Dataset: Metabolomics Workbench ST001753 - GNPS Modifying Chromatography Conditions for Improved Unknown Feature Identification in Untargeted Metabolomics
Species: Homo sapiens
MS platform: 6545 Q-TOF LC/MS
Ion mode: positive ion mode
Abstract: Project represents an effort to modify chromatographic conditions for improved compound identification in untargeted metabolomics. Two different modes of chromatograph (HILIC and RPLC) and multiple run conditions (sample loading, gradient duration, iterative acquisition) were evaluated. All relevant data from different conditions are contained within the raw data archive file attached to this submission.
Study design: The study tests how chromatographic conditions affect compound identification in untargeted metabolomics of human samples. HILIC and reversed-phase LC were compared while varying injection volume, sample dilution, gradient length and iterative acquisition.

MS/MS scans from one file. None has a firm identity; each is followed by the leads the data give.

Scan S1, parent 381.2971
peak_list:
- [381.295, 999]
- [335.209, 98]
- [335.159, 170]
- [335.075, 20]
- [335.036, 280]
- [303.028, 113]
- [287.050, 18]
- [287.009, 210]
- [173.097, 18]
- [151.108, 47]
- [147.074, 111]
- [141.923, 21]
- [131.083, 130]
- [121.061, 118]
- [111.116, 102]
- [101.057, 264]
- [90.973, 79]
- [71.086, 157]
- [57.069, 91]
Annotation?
Best ion formula, uncertain: C21H42NaO4+. This spectrum alone may not be enough to confirm it.

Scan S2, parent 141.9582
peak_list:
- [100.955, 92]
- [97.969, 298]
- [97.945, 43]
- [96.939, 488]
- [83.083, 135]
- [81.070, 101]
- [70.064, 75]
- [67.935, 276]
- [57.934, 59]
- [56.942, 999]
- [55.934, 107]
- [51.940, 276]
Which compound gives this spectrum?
Reads as inorganic or metal-containing ion.

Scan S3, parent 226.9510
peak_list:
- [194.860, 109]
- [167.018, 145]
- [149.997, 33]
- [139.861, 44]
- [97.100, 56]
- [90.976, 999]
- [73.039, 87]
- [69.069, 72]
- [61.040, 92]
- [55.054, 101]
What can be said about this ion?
Unknown.

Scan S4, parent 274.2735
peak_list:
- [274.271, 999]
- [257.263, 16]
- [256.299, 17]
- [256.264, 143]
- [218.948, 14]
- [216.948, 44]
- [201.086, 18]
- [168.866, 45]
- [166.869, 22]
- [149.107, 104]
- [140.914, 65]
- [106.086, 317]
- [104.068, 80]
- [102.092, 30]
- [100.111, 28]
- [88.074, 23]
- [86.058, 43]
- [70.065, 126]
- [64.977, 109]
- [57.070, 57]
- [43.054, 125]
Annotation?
Neutral losses: H2O to 256.264. Tentative formulas, best first: C16H36NO2+, score 0.88. If right, neutral C16H35NO2, [M+H]+. Under C16H36NO2+: main product ions: 256.264 C16H34NO+, 106.086 C4H12NO2+, 102.092 C5H12NO+, 100.111 C6H14N+, 70.065 C4H8N+, 57.070 C4H9+, 43.054 C3H7+.

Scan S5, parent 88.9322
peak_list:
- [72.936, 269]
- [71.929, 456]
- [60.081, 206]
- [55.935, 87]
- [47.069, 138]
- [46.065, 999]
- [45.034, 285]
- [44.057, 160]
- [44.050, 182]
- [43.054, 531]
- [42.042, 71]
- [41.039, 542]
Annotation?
Probably not a sample metabolite as such: iron adduct ion, FeHO2+.

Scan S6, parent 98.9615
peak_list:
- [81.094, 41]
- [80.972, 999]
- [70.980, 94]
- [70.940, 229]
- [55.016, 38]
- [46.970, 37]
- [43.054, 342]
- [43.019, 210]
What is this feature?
Reads as inorganic or metal-containing ion.

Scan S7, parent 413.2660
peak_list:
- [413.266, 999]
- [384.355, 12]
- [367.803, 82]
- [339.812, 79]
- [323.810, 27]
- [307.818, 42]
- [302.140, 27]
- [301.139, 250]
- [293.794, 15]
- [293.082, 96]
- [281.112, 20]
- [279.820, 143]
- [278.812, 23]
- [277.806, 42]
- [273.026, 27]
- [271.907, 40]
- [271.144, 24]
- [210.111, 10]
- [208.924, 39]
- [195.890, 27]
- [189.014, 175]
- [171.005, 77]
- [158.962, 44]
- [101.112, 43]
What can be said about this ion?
Composition C24H38NaO4+; not identified further.

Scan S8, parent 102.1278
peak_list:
- [102.127, 796, "precursor"]
- [87.067, 45]
- [74.097, 826, "C4H12N+ (C2H4 lost)"]
- [73.937, 43]
- [72.081, 498, "C4H10N+ (C2H6 lost)"]
- [72.042, 54]
- [58.065, 999, "C3H8N+ (C3H8 lost)"]
- [57.071, 59]
- [46.065, 687, "C2H8N+ (C4H8 lost)"]
- [44.050, 188, "C2H6N+ (C4H10 lost)"]
- [41.039, 171, "C3H5+ (C3H11N lost)"]
What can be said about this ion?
[M+H]+ of C6H15N, probably Triethylamine, CCN(CC)CC. Class: Organonitrogen compounds.
Structure candidates for C6H15N [M+H]+, most likely first: Triethylamine, CCN(CC)CC (0.80); not listed (0.20)

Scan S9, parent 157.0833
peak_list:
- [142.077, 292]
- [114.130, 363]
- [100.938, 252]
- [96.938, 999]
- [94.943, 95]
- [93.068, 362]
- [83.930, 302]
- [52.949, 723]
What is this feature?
Reads as inorganic or metal-containing ion.

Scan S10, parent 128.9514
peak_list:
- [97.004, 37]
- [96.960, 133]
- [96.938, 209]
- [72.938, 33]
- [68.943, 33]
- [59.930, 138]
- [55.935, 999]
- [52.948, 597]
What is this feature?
Reads as inorganic or metal-containing ion.

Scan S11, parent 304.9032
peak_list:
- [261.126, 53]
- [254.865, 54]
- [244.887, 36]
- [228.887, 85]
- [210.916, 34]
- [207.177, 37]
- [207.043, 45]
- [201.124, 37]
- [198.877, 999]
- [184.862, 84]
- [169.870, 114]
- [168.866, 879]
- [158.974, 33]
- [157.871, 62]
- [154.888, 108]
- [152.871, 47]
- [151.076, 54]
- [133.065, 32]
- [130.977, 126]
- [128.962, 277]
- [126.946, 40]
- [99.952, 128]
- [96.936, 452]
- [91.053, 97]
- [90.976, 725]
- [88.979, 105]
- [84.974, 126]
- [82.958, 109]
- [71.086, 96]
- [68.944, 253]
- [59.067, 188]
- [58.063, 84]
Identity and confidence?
Small ions: 71.086 C5H11+.

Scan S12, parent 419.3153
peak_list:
- [355.074, 50]
- [314.812, 64]
- [277.804, 33]
- [238.080, 114]
- [149.021, 725]
- [90.973, 31]
- [86.105, 81]
- [85.102, 602, "C6H13+"]
- [71.085, 999, "C5H11+"]
- [57.070, 716, "C4H9+"]
- [55.053, 75, "C4H7+"]
- [43.054, 117, "C3H7+"]
What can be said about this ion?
Best ion formula, uncertain: C26H43O4+. This spectrum alone may not be enough to confirm it.

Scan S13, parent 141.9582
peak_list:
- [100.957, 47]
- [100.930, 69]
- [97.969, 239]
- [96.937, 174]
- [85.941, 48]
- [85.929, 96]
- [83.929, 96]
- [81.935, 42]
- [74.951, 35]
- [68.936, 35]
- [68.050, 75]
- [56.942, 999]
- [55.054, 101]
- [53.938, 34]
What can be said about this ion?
Reads as inorganic or metal-containing ion.

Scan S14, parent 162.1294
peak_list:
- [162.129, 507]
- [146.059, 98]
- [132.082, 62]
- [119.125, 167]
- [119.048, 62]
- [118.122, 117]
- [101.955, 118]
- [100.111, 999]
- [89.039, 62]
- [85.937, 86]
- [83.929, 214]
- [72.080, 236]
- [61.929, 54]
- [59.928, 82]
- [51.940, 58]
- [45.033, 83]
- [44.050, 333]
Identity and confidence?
Small ions: 100.111 C6H14N+, 44.050 C2H6N+.

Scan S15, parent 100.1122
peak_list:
- [100.112, 187, "precursor"]
- [83.084, 58, "C6H11+ (NH3 lost)"]
- [82.065, 165]
- [72.936, 145]
- [72.081, 601, "C4H10N+ (C2H4 lost)"]
- [71.929, 334]
- [69.033, 298]
- [68.050, 40]
- [58.030, 999]
- [56.050, 48, "C3H6N+ (C3H8 lost)"]
- [55.934, 55]
- [55.054, 602, "C4H7+ (C2H7N lost)"]
- [44.050, 938, "C2H6N+ (C4H8 lost)"]
- [41.038, 42, "C3H5+ (C3H9N lost)"]
Which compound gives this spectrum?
Likely formula C6H13N ([M+H]+, ion C6H14N+).
Structure candidates for C6H13N [M+H]+, most likely first: CC1CCCCN1 (0.13); Cyclohexylamine, NC1CCCCC1 (0.06); 2,5-dimethylpyrrolidine, CC1CCC(C)N1 (0.03); not listed (0.78)

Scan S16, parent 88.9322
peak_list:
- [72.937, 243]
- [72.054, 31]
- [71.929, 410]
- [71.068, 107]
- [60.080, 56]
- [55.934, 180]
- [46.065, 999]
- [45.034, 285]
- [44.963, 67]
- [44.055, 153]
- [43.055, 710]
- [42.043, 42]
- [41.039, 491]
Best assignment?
Probably not a sample metabolite as such: iron adduct ion, FeHO2+.
